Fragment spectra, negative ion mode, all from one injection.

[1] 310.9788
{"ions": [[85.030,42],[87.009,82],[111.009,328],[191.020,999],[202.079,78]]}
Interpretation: Fragments with one fitting formula: 87.009 C3H3O3-. Formula: undetermined. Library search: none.

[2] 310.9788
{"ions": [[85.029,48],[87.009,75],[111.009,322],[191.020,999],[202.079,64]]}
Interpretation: Fragments with one fitting formula: 87.009 C3H3O3-. Formula: undetermined. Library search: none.

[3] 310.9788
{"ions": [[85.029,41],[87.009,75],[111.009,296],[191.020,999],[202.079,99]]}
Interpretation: Fragments with one fitting formula: 87.009 C3H3O3-. Formula: undetermined. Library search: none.

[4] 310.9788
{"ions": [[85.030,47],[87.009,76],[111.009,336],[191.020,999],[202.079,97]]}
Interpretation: Fragments with one fitting formula: 87.009 C3H3O3-. Formula: undetermined. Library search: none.

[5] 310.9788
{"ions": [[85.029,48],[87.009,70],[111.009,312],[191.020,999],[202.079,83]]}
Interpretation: Fragments with one fitting formula: 87.009 C3H3O3-. Formula: undetermined. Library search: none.

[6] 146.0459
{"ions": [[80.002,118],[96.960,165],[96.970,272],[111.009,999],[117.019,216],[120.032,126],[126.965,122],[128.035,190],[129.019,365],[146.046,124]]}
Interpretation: Ion C5H8NO4-, likely [M-H]- of C5H9NO4; structure open. Confidence 0.77.
Assigned peaks: 111.009 = C5H3O3-; 117.019 = C4H5O4-; 128.035 = C5H6NO3-; 129.019 = C5H5O4-; 146.046 = C5H8NO4- precursor
Chance of each structure for C5H9NO4 [M-H]-: threo-beta-Methylaspartic acid, CC(C(=O)O)C(N)C(=O)O (0.08); 5-Hydroxy-4-oxo-norvaline, NC(CC(=O)CO)C(=O)O (0.07); not listed (0.85)

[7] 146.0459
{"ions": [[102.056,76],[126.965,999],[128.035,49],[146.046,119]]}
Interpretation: Composition C5H8NO4-; not identified further. Much of the strong signal is not assigned to this ion.

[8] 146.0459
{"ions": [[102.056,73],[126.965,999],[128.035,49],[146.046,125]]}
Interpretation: Composition C5H8NO4-; not identified further. Much of the strong signal is not assigned to this ion.

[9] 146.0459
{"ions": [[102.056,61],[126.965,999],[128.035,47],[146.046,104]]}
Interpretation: Composition C5H8NO4-; not identified further. Much of the strong signal is not assigned to this ion.

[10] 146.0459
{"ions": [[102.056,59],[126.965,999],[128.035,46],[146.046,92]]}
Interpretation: Composition C5H8NO4-; not identified further. Much of the strong signal is not assigned to this ion.

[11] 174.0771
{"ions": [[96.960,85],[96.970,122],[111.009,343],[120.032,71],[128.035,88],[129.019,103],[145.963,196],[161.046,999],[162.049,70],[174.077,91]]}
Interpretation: Ion C7H12NO4-, likely [M-H]- of C7H13NO4; structure open. Much of the strong signal is not assigned to this ion.

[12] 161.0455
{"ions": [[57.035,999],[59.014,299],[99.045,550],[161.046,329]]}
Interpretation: [M-H]- of C6H10O5, probably Meglutol, CC(O)(CC(=O)O)CC(=O)O. Confidence 0.88.
Assigned peaks: 57.035 = C3H5O-; 59.014 = C2H3O2- acetate or sugar cross-ring ion; 99.045 = C5H7O2-; 161.046 = C6H9O5- precursor
Chance of each structure for C6H10O5 [M-H]-: Meglutol, CC(O)(CC(=O)O)CC(=O)O (0.88); not listed (0.12)

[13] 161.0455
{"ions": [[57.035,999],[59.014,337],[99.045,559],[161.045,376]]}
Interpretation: [M-H]- of C6H10O5, probably Meglutol, CC(O)(CC(=O)O)CC(=O)O. Confidence 0.88.
Assigned peaks: 57.035 = C3H5O-; 59.014 = C2H3O2- acetate or sugar cross-ring ion; 99.045 = C5H7O2-; 161.045 = C6H9O5- precursor
Chance of each structure for C6H10O5 [M-H]-: Meglutol, CC(O)(CC(=O)O)CC(=O)O (0.88); not listed (0.12)

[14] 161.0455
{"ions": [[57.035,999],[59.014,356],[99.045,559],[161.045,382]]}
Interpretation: [M-H]- of C6H10O5, probably Meglutol, CC(O)(CC(=O)O)CC(=O)O. Confidence 0.88.
Assigned peaks: 57.035 = C3H5O-; 59.014 = C2H3O2- acetate or sugar cross-ring ion; 99.045 = C5H7O2-; 161.045 = C6H9O5- precursor
Chance of each structure for C6H10O5 [M-H]-: Meglutol, CC(O)(CC(=O)O)CC(=O)O (0.88); not listed (0.12)

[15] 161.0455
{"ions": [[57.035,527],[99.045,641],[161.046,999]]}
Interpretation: Ion C6H9O5-, likely [M-H]- of C6H10O5; structure open. Confidence 0.74.
Assigned peaks: 57.035 = C3H5O-; 99.045 = C5H7O2-; 161.046 = C6H9O5- precursor
Chance of each structure for C6H10O5 [M-H]-: Meglutol, CC(O)(CC(=O)O)CC(=O)O (0.11); not listed (0.89)

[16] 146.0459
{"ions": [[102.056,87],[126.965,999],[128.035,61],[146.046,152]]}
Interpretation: Composition C5H8NO4-; not identified further. Much of the strong signal is not assigned to this ion.

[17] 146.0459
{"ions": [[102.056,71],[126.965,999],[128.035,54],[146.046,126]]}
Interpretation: Composition C5H8NO4-; not identified further. Much of the strong signal is not assigned to this ion.

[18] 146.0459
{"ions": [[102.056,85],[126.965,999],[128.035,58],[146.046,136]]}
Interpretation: Composition C5H8NO4-; not identified further. Much of the strong signal is not assigned to this ion.

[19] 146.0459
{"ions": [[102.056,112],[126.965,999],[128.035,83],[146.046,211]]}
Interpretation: Composition C5H8NO4-; not identified further. Much of the strong signal is not assigned to this ion.

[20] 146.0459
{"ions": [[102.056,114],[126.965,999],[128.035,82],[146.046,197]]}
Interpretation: Composition C5H8NO4-; not identified further. Much of the strong signal is not assigned to this ion.

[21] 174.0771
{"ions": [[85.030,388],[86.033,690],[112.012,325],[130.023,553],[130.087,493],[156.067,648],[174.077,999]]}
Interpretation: Ion C7H12NO4-, likely [M-H]- of C7H13NO4; structure open.

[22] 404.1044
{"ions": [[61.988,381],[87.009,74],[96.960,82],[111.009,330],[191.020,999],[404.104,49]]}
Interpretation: Fragments with one fitting formula: 111.009 C5H3O3-, 87.009 C3H3O3-. Formula: undetermined. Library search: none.

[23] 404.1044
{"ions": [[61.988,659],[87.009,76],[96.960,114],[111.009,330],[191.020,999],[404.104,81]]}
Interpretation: Fragments with one fitting formula: 111.009 C5H3O3-, 87.009 C3H3O3-. Formula: undetermined. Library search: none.

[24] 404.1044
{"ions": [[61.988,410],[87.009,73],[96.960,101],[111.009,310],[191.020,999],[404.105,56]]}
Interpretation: Fragments with one fitting formula: 111.009 C5H3O3-, 87.009 C3H3O3-. Formula: undetermined. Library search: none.

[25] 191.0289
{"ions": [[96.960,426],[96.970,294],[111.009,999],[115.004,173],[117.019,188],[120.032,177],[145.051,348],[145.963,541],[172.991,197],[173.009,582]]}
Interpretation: Formula: undetermined. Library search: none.

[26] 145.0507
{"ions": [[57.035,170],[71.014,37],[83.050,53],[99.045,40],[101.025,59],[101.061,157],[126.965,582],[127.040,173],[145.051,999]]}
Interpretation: Composition C6H9O4-; not identified further.

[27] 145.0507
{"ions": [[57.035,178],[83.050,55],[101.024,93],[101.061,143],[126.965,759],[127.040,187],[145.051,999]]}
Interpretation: Composition C6H9O4-; not identified further.

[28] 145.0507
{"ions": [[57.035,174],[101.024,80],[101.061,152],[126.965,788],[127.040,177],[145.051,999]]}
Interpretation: Composition C6H9O4-; not identified further.

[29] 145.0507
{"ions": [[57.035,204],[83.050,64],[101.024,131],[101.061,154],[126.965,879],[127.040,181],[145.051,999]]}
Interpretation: Composition C6H9O4-; not identified further.

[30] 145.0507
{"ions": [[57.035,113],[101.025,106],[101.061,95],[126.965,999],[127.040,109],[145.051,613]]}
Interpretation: Composition C6H9O4-; not identified further.

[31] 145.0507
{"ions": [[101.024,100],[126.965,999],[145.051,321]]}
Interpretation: Composition C6H9O4-; not identified further. Much of the strong signal is not assigned to this ion.

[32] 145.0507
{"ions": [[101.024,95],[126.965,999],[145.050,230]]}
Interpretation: Composition C6H9O4-; not identified further. Much of the strong signal is not assigned to this ion.

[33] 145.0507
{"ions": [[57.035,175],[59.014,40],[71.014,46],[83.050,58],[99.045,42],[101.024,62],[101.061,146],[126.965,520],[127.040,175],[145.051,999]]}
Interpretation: Composition C6H9O4-; not identified further. Confidence 1.00.
Assigned peaks: 57.035 = C3H5O-; 59.014 = C2H3O2-; 71.014 = C3H3O2-; 83.050 = C5H7O-; 99.045 = C5H7O2-; 101.024 = C4H5O3-; 101.061 = C5H9O2-; 127.040 = C6H7O3-; 145.051 = C6H9O4- precursor

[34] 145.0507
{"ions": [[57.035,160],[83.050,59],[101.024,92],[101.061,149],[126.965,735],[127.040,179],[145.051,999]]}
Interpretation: Composition C6H9O4-; not identified further.
